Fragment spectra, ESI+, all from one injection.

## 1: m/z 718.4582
w, below 10% | 124.0813 / 131.0716 / 133.0849 / 137.0630 / 144.0763 / 146.0931 / 159.1120 / 166.0962 / 173.1215 / 177.0956 / 180.1217 / 196.1492 / 200.1337 / 225.1487 / 241.1397 / 243.1174 / 261.1793 / 322.2515 [C23H32N+] / 375.2520 / 419.2916 / 421.2498 / 438.7468 / 550.8713 / 563.9775 / 612.4139 / 639.0579 / 639.9274 / 667.4133 / 676.8785 / 683.4135 / 701.3450 / 715.9080 / 716.9354
m, 10-40% | 89.0601 [C4H9O2+]
s, above 40% of base peak | 199.1322 [C11H19O3+] / 718.4509 [C33H68NO15+ precursor]
Which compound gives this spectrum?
Tentative composition C33H68NO15+. This scan alone may not settle the call. RT 4.2 min.

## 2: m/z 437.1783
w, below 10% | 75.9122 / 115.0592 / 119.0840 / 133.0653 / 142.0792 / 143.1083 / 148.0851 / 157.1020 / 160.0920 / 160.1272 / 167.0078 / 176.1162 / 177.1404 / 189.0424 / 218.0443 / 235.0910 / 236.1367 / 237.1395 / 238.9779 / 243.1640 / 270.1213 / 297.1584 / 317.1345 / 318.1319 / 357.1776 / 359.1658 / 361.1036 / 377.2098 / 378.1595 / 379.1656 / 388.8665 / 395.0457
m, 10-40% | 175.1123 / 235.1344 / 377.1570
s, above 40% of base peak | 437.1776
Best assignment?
Tentative composition C20H30NaO9+. RT 4.2 min.

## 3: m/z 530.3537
w, below 10% | 89.0588 [C4H9O2+ (piece *CCOCCO)] / 177.1163 / 187.1280 / 275.1831 [C14H27O5+ (piece *CCOCCOCCOCCOC(=O)CCCCC)] / 283.1783 / 514.3263 / 515.3461
m, 10-40% | 133.0869 / 144.1097 / 513.3271 [C24H49O11+ (NH3 lost)]
s, above 40% of base peak | 143.1070 [C8H15O2+ (piece *CCOC(=O)CCCCC)] / 530.3535 [C24H52NO11+ precursor]
Annotation?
Likely CCCCCC(=O)OCCOCCOCCOCCOCCOCCOCCOCCOCCO (C24H48O11, [M+NH4]+). Likely class: Fatty Acyls. RT 4.3 min.
Chance of each structure for C24H48O11 [M+NH4]+: CCCCCC(=O)OCCOCCOCCOCCOCCOCCOCCOCCOCCO: 72%; something else: 28%

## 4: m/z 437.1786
w, below 10% | 91.0534 [C7H7+] / 119.0840 / 129.0678 / 132.0952 / 133.1024 / 139.1189 / 151.0773 / 185.1447 / 187.1501 / 193.1230 [C12H17O2+] / 202.1571 / 223.7789 / 236.1299 / 237.1308 / 241.1407 [C11H22NaO4+] / 243.1558 [C11H24NaO4+] / 275.9660 / 280.1925 / 281.0184 / 300.1475 / 309.1497 / 317.1320 / 363.0845 / 365.1584 / 376.0982 / 378.1574 / 379.1671 / 389.1213 / 392.7976 / 407.1364 / 408.3483 / 431.1526
m, 10-40% | 175.1113 [C12H15O+] / 235.1338 [C14H19O3+] / 377.1565 [C18H26NaO7+ (C2H4O2 lost)]
s, above 40% of base peak | 437.1785 [C20H30NaO9+ precursor]
Annotation?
Tentative composition C20H30NaO9+. RT 4.2 min.

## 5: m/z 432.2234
w, below 10% | 85.1022 / 91.0579 / 116.0674 / 117.0720 / 129.0710 / 136.1048 / 142.0816 / 144.0637 / 155.1000 / 157.1022 / 205.0924 / 226.1747 / 237.1403 / 256.1643 / 296.1575 / 297.1532 / 355.1778 / 356.1715 / 356.8759 / 379.1446 / 430.1003 / 430.2200
m, 10-40% | 133.1028 / 175.1112 [C12H15O+] / 236.1358
s, above 40% of base peak | 235.1334 [C14H19O3+] / 295.1541 [C16H23O5+]
What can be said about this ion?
Tentative composition C20H34NO9+. This scan alone may not settle the call. RT 4.2 min.

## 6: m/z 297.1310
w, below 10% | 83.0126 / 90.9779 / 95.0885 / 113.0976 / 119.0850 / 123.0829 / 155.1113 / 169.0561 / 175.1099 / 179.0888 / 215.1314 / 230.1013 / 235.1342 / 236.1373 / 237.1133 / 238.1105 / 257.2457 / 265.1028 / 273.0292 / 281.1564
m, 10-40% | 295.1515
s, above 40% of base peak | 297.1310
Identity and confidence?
Tentative composition C13H22NaO6+. This scan alone may not settle the call. RT 4.3 min.

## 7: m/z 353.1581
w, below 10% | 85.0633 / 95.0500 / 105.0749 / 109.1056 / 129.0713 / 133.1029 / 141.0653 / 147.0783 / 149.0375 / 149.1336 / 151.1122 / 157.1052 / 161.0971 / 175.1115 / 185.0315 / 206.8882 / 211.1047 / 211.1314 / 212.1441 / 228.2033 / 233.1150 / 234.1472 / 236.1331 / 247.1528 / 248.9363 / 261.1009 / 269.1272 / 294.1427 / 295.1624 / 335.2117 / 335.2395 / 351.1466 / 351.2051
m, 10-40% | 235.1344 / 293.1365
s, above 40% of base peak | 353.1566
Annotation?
The ion is C16H26NaO7+. This scan alone may not settle the call. RT 4.2 min.

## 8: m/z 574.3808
w, below 10% | 89.0605 [C4H9O2+] / 99.0813 [C6H11O+] / 107.0683 / 121.0867 / 131.0734 / 144.1109 / 167.0720 / 177.1169 / 231.1583 / 262.1284 / 273.1804 / 350.1363 / 558.3553 / 567.3228 / 571.2327 / 572.2452 / 572.4161
m, 10-40% | 133.0872 / 557.3556 [C26H53O12+ (NH3 lost)]
s, above 40% of base peak | 143.1069 [C8H15O2+] / 574.3793 [C26H56NO12+ precursor]
Identity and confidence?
[M+NH4]+ of C26H52O12; best candidate, uncertain: CCCCCC(=O)OCCOCCOCCOCCOCCOCCOCCOCCOCCOCCO. Likely class: Fatty Acyls. RT 4.3 min.
Chance of each structure for C26H52O12 [M+NH4]+: CCCCCC(=O)OCCOCCOCCOCCOCCOCCOCCOCCOCCOCCO: 67%; CCC(C)(C)C(=O)OCCOCCOCCOCCOCCOCCOCCOCCOCCOCCO: 4%; something else: 29%

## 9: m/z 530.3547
w, below 10% | 89.0612 / 133.0876 / 144.1108 / 177.1122 / 514.3348
m, 10-40% | 513.3286 [C24H49O11+ (NH3 lost)]
s, above 40% of base peak | 143.1073 [C8H15O2+ (piece *CCOC(=O)CCCCC)] / 530.3549 [C24H52NO11+ precursor]
Best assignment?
Likely CCCCCC(=O)OCCOCCOCCOCCOCCOCCOCCOCCOCCO (C24H48O11, [M+NH4]+). Likely class: Fatty Acyls. RT 4.3 min.
Chance of each structure for C24H48O11 [M+NH4]+: CCCCCC(=O)OCCOCCOCCOCCOCCOCCOCCOCCOCCO: 72%; something else: 28%

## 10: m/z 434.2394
w, below 10% | 100.0867 / 105.0713 / 107.0861 [C8H11+] / 135.1156 [C10H15+] / 139.0499 / 261.0001 / 299.1804 / 316.1411 / 317.1541 / 359.2013 / 391.1866 / 418.3803 / 427.0825 / 432.2477
m, 10-40% | 123.0808 [C8H11O+] / 131.0870 / 133.0989 / 159.1212 / 160.1162 / 175.1157 / 178.1301 / 183.1052 / 193.1225 [C12H17O2+] / 199.1362 [C14H17N+•] / 295.1565 / 298.1777 [C19H24NO2+] / 358.1968 / 377.1562 / 389.1196 / 434.2425 [C20H36NO9+ precursor]
s, above 40% of base peak | 119.0859 [C9H11+] / 177.1274 [C12H17O+] / 235.1343 [C17H17N+•] / 237.1477 [C14H21O3+] / 297.1702 [C16H25O5+] / 357.1913 [C18H29O7+ (C2H7NO2 lost)]
Annotation?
Tentative composition C20H36NO9+. This scan alone may not settle the call. RT 4.3 min.

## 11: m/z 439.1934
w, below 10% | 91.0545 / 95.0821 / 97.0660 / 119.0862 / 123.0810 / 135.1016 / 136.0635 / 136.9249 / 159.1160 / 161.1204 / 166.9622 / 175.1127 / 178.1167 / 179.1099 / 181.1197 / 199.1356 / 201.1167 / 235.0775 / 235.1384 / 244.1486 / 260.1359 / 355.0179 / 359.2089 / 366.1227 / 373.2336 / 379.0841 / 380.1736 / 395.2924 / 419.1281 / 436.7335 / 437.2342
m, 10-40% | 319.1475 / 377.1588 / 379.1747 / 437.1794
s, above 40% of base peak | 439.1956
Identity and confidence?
Tentative composition C20H32NaO9+. RT 4.3 min.

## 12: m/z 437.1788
w, below 10% | 87.0444 [C4H7O2+] / 107.0870 / 115.0550 / 117.0917 [C6H13O2+] / 119.0719 / 119.0865 / 133.0676 / 133.1010 / 141.0704 [C11H9+] / 143.1063 [C8H15O2+] / 160.0906 / 177.1116 / 177.1714 / 193.1223 [C12H17O2+] / 205.0426 / 211.1370 / 236.1382 / 237.1490 [C14H21O3+] / 241.0983 / 243.1487 / 295.1500 [C14H24NaO5+] / 317.1366 / 318.1357 / 335.1576 / 357.2046 / 364.7214 / 377.1089 / 399.1104 / 399.2327 / 407.1466 / 435.0959 / 435.2892
m, 10-40% | 175.1122 [C12H15O+] / 235.1326 [C14H19O3+] / 377.1579
s, above 40% of base peak | 437.1775 [C20H30NaO9+ precursor]
Identity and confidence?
Tentative composition C20H30NaO9+. RT 4.2 min.

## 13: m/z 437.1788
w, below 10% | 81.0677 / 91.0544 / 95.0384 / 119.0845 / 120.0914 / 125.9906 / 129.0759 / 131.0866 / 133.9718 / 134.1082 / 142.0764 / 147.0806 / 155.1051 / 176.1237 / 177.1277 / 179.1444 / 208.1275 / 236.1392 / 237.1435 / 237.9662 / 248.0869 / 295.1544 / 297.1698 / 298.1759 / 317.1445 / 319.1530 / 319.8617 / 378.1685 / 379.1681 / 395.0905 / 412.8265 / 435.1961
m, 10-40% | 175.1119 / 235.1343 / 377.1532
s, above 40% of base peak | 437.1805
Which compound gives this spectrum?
Tentative composition C20H30NaO9+. RT 4.3 min.

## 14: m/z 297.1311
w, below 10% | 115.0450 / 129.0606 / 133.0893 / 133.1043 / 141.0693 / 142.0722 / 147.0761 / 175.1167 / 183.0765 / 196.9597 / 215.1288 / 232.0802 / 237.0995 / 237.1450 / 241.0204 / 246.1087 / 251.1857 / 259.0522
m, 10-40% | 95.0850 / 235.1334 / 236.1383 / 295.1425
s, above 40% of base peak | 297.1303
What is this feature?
Tentative composition C13H22NaO6+. This scan alone may not settle the call. RT 4.2 min.

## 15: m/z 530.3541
w, below 10% | 89.0591 [C4H9O2+] / 133.0860 / 145.1206 / 146.0939 / 177.1143 / 514.3310 / 528.2882
m, 10-40% | 144.1131 / 513.3271 [C24H49O11+ (NH3 lost)] / 530.3548 [C24H52NO11+ precursor]
s, above 40% of base peak | 143.1067 [C8H15O2+]
Best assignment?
[M+NH4]+ of C24H48O11; best candidate, uncertain: CCCCCC(=O)OCCOCCOCCOCCOCCOCCOCCOCCOCCO. Likely class: Fatty Acyls. RT 4.3 min.
Chance of each structure for C24H48O11 [M+NH4]+: CCCCCC(=O)OCCOCCOCCOCCOCCOCCOCCOCCOCCO: 70%; something else: 30%

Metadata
Acquired on: maXis
Study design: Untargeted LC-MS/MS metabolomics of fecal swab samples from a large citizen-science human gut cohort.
Run details: run type: blank
Project: AmericanGut3K dataset
